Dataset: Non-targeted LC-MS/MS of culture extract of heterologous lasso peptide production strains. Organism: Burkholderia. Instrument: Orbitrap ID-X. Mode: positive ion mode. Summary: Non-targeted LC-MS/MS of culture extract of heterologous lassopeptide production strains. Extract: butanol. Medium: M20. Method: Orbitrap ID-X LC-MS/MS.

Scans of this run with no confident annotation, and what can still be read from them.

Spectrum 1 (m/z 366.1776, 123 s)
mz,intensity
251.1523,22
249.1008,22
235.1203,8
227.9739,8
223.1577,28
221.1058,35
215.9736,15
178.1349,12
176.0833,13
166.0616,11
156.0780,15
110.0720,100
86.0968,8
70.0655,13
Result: Tentative composition C16H24N5O5+. Confidence 0.81.
Peaks: 251.1523 C14H21NO3+•; 223.1577 C13H21NO2+•; 221.1058 C12H15NO3+•; 176.0833 C11H12O2+•; 166.0616 C7H8N3O2+; 110.0720 C5H8N3+; 86.0968 C5H12N+; 70.0655 C4H8N+

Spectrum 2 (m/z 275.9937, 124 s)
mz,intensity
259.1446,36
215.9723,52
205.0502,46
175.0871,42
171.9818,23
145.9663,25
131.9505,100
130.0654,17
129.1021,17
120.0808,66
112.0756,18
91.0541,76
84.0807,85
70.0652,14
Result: Likely iron adduct ion: FeC9H11NO4Na+. Confidence 0.78.

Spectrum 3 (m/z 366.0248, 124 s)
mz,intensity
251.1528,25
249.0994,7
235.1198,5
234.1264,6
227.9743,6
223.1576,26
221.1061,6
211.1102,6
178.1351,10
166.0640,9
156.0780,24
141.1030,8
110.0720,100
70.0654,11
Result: By mass alone: 141.1030 C7H13N2O+, 70.0654 C4H8N+.

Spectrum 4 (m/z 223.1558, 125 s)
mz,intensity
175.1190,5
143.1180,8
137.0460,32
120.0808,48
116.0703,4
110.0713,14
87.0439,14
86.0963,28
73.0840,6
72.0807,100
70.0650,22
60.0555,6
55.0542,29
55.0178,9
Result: Tentative composition C11H19N4O+. Confidence 0.60.
Peaks: 143.1180 C7H15N2O+ loss of C4H4N2; 137.0460 C5H5N4O+ loss of C6H14; 120.0808 C8H10N+; 110.0713 C5H8N3+; 86.0963 C5H12N+; 72.0807 C4H10N+; 70.0650 C4H8N+; 55.0542 C4H7+; 55.0178 C3H3O+

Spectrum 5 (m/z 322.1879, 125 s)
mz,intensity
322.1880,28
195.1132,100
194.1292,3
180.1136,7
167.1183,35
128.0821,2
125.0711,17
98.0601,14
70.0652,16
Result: C15H24N5O3+; most likely C15H23N5O3 as [M+H]+. No structure assigned. Confidence 0.87.
Peaks: 322.1880 precursor; 195.1132 C10H15N2O2+; 180.1136 C9H14N3O+; 167.1183 C9H15N2O+; 125.0711 C6H9N2O+; 98.0601 C5H8NO+; 70.0652 C4H8N+

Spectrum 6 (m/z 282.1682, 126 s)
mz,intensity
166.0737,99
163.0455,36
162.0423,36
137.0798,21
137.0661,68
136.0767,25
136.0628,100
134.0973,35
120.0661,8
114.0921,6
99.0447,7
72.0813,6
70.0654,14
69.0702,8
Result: By mass alone: 120.0661 C4H10NO3+, 114.0921 C6H12NO+, 99.0447 C5H7O2+, 72.0813 C4H10N+, 70.0654 C4H8N+, 69.0702 C5H9+.

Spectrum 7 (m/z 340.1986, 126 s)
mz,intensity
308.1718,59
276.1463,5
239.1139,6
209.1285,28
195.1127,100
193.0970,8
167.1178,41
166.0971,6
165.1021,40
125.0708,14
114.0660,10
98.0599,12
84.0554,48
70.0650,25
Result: C15H26N5O4+; most likely C15H25N5O4 as [M+H]+. No structure assigned. Confidence 0.86.
Peaks: 308.1718 C14H22N5O3+ loss of CH4O; 276.1463 C13H18N5O2+ loss of C2H8O2; 239.1139 C10H15N4O3+; 209.1285 C11H17N2O2+; 195.1127 C10H15N2O2+; 193.0970 C10H13N2O2+; 167.1178 C9H15N2O+; 166.0971 C8H12N3O+; 165.1021 C9H13N2O+; 125.0708 C6H9N2O+; 114.0660 C4H8N3O+; 98.0599 C5H8NO+; 84.0554 C3H6N3+; 70.0650 C4H8N+

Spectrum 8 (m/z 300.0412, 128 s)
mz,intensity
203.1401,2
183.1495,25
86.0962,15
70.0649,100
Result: By mass alone: 86.0962 C5H12N+, 70.0649 C4H8N+.

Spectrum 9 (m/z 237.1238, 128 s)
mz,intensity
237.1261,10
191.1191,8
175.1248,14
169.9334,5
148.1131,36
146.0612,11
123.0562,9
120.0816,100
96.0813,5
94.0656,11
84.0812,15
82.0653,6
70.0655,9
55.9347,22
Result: C12H17N2O3+; most likely C12H16N2O3 as [M+H]+. No structure assigned. Confidence 0.82.
Peaks: 237.1261 precursor; 123.0562 C6H7N2O+; 120.0816 C8H10N+; 96.0813 C6H10N+; 94.0656 C6H8N+; 84.0812 C5H10N+; 82.0653 C5H8N+; 70.0655 C4H8N+

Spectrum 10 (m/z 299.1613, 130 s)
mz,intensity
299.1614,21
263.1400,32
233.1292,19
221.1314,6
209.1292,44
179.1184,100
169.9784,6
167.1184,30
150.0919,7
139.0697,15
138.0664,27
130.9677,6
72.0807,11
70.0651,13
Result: C14H23N2O5+; most likely C14H22N2O5 as [M+H]+. No structure assigned. Confidence 0.72.
Peaks: 299.1614 precursor; 263.1400 C14H19N2O3+ loss of 2 H2O; 233.1292 C13H17N2O2+ loss of CH6O3; 209.1292 C11H17N2O2+ loss of C3H6O3; 179.1184 C10H15N2O+; 167.1184 C9H15N2O+; 150.0919 C9H12NO+; 72.0807 C4H10N+; 70.0651 C4H8N+

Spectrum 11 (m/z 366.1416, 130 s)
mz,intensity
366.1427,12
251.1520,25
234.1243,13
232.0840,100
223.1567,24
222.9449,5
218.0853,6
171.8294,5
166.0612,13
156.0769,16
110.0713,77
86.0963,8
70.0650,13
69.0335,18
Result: By mass alone: 156.0769 C6H10N3O2+, 110.0713 C5H8N3+, 86.0963 C5H12N+, 70.0650 C4H8N+, 69.0335 C4H5O+.

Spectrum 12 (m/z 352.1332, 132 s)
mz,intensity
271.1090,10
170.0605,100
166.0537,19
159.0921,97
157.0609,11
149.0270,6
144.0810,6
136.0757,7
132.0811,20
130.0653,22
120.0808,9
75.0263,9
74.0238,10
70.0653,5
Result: [M+H]+ of C16H21N3O4S; a weak lead is CS(=O)CCC(NC(=O)C(N)Cc1c[nH]c2ccccc12)C(=O)O or something close to it. Confidence 0.60.
Peaks: 271.1090 C15H15N2O3+ loss of CH7NOS; 170.0605 C11H8NO+; 166.0537 C5H12NO3S+; 159.0921 C10H11N2+; 157.0609 C6H9N2O3+; 149.0270 C5H9O3S+; 144.0810 C10H10N+; 136.0757 C8H10NO+; 132.0811 C9H10N+; 130.0653 C9H8N+; 120.0808 C8H10N+; 75.0263 C3H7S+; 74.0238 C2H4NO2+; 70.0653 C4H8N+
Structure candidates for C16H21N3O4S [M+H]+, most likely first: CS(=O)CCC(NC(=O)C(N)Cc1c[nH]c2ccccc12)C(=O)O (0.60); something else (0.40)

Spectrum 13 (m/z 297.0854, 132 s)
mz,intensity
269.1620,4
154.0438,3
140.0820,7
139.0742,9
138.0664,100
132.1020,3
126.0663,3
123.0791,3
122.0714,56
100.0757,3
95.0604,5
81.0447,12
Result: Tentative composition C14H14N2NaO4+. This ion alone may not settle the call.

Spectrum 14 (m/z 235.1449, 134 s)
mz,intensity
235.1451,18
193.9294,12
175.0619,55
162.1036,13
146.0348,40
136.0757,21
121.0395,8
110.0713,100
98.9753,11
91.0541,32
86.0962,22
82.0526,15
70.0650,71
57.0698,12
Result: Tentative composition C13H19N2O2+. This spectrum alone may not be enough to confirm it. Confidence 0.72.
Peaks: 235.1451 precursor; 175.0619 C10H9NO2+•; 162.1036 C11H14O+•; 136.0757 C8H10NO+ loss of C5H9NO; 121.0395 C6H5N2O+; 91.0541 C7H7+; 86.0962 C5H12N+; 70.0650 C4H8N+; 57.0698 C4H9+

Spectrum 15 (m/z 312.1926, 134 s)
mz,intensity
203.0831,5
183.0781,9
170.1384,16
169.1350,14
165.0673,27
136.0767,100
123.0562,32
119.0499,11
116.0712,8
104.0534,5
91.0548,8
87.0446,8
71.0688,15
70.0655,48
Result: C15H26N3O4+; most likely C15H25N3O4 as [M+H]+. No structure assigned. This scan alone may not settle the call. Confidence 0.81.
Peaks: 136.0767 C8H10NO+; 123.0562 C6H7N2O+; 119.0499 C8H7O+; 116.0712 C5H10NO2+; 91.0548 C7H7+; 87.0446 C4H7O2+; 70.0655 C4H8N+

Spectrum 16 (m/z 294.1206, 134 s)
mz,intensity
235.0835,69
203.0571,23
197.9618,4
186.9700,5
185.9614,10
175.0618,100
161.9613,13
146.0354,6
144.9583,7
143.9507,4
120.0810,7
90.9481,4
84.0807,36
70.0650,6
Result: Tentative composition C12H16N5O4+. Confidence 0.51.
Peaks: 235.0835 C10H11N4O3+ loss of C2H5NO; 203.0571 C9H7N4O2+ loss of C3H9NO2; 175.0618 C8H7N4O+; 146.0354 C7H4N3O+; 120.0810 C8H10N+; 84.0807 C5H10N+; 70.0650 C4H8N+

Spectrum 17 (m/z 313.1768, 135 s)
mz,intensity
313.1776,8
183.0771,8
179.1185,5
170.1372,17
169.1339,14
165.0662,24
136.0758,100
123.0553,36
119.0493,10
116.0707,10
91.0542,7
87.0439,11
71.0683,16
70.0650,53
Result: By mass alone: 169.1339 C9H17N2O+, 136.0758 C8H10NO+, 123.0553 C6H7N2O+, 116.0707 C5H10NO2+, 91.0542 C7H7+, 87.0439 C4H7O2+, 70.0650 C4H8N+. Tentative formulas, best first: C15H25N2O5+ (score 0.36, explains 75%).

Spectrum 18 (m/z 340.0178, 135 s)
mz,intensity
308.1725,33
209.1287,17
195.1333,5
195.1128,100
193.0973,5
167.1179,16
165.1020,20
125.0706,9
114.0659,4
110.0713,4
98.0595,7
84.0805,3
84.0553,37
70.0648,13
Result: By mass alone: 84.0553 C3H6N3+, 70.0648 C4H8N+.

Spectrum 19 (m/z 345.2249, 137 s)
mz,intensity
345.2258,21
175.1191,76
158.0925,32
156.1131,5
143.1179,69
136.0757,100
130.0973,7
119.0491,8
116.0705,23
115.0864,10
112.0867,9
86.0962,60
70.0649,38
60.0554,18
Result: [M+H]+ of C14H28N6O4; a weak lead is Gly-Ile-Arg, CCC(C)C(NC(=O)CN)C(=O)NC(CCCN=C(N)N)C(=O)O or something close to it. Class: Polypeptides. Confidence 0.51.
Peaks: 345.2258 precursor; 175.1191 C6H15N4O2+; 158.0925 C6H12N3O2+; 156.1131 C7H14N3O+; 143.1179 C7H15N2O+; 136.0757 C8H10NO+; 130.0973 C5H12N3O+; 119.0491 C8H7O+; 116.0705 C5H10NO2+; 115.0864 C5H11N2O+; 112.0867 C5H10N3+; 86.0962 C5H12N+; 70.0649 C4H8N+

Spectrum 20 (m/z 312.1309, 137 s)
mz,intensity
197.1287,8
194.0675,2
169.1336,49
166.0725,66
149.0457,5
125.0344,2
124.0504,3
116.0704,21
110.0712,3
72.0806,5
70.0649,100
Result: Tentative composition C12H18N5O5+. Confidence 0.51.
Peaks: 197.1287 C10H17N2O2+; 169.1336 C9H17N2O+; 166.0725 C6H8N5O+; 149.0457 C6H5N4O+; 116.0704 C5H10NO2+; 72.0806 C4H10N+; 70.0649 C4H8N+

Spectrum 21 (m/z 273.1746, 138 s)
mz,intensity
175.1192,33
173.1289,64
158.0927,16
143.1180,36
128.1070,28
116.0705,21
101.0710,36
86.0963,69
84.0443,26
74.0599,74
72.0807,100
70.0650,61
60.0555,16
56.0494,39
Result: By mass alone: 143.1180 C7H15N2O+, 128.1070 C7H14NO+, 101.0710 C4H9N2O+, 86.0963 C5H12N+, 84.0443 C4H6NO+, 74.0599 C3H8NO+, 72.0807 C4H10N+, 70.0650 C4H8N+, 56.0494 C3H6N+.

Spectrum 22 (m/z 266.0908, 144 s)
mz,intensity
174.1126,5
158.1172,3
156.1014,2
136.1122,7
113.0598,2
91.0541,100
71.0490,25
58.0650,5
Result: C10H17KN3O3+; most likely C10H17N3O3 as [M+K]+. No structure assigned. Class: Carboxylic acids and derivatives. This ion alone may not settle the call. Confidence 0.86.
Peaks: 174.1126 C8H16NO3+ loss of C2HKN2; 136.1122 C9H14N+; 91.0541 C7H7+; 71.0490 C4H7O+; 58.0650 C3H8N+

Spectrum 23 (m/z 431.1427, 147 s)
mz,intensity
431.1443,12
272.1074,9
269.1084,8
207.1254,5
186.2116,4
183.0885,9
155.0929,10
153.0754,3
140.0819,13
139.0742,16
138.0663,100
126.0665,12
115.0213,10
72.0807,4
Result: By mass alone: 155.0929 C6H11N4O+, 140.0819 C6H10N3O+, 138.0663 C6H8N3O+. Tentative formulas, best first: C20H24ClN6OS+ (score 0.10, explains 91%); C17H27N4O5S2+ (score 0.09, explains 96%).

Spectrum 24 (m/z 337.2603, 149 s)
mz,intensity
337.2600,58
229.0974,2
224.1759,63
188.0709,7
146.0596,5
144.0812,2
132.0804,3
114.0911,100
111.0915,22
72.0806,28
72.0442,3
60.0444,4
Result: Tentative formulas, best first: C18H33N4O2+ (score 0.69, explains 89%). Top candidate: [M+H]+ of C18H32N4O2. If C18H33N4O2+: peaks explained: 224.1759 C12H22N3O+, 146.0596 C9H8NO+, 114.0911 C6H12NO+, 111.0915 C6H11N2+, 72.0806 C4H10N+.

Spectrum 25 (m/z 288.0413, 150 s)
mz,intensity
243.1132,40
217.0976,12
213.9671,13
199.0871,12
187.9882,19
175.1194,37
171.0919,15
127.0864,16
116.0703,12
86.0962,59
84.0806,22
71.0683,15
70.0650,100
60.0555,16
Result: By mass alone: 86.0962 C5H12N+, 84.0806 C5H10N+, 70.0650 C4H8N+.

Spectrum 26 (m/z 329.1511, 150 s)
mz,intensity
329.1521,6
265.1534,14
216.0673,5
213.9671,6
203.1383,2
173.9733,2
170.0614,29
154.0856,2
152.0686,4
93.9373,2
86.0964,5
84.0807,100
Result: Tentative composition C13H26N2NaO4S+. Confidence 0.66.
Peaks: 329.1521 precursor; 265.1534 C12H22N2NaO3+ loss of CH4OS; 216.0673 C7H15NNaO3S+; 170.0614 C6H13NNaOS+; 152.0686 C6H11NNaO2+; 86.0964 C5H12N+; 84.0807 C5H10N+

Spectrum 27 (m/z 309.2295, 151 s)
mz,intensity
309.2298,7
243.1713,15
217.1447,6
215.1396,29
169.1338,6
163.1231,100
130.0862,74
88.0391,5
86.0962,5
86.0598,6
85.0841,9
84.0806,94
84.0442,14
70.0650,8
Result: By mass alone: 169.1338 C9H17N2O+, 163.1231 C10H15N2+, 130.0862 C6H12NO2+, 88.0391 C3H6NO2+, 86.0962 C5H12N+, 86.0598 C4H8NO+, 84.0806 C5H10N+, 84.0442 C4H6NO+, 70.0650 C4H8N+. Tentative formulas, best first: C16H29N4O2+ (score 0.28, explains 72%).

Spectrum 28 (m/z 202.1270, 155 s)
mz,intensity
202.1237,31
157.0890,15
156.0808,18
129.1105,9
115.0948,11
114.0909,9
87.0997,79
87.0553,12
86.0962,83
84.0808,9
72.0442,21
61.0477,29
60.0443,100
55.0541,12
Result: C9H17N2O3+; most likely C9H16N2O3 as [M+H]+. No structure assigned. The selected precursor is its M+1 isotope peak. Confidence 0.84.

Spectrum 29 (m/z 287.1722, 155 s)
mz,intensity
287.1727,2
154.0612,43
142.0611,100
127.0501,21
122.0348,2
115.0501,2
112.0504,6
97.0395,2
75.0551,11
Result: C12H23N4O4+; most likely C12H22N4O4 as [M+H]+. No structure assigned. Confidence 0.87.
Peaks: 287.1727 precursor; 154.0612 C6H8N3O2+; 142.0611 C5H8N3O2+; 127.0501 C5H7N2O2+; 112.0504 C4H6N3O+; 75.0551 C2H7N2O+
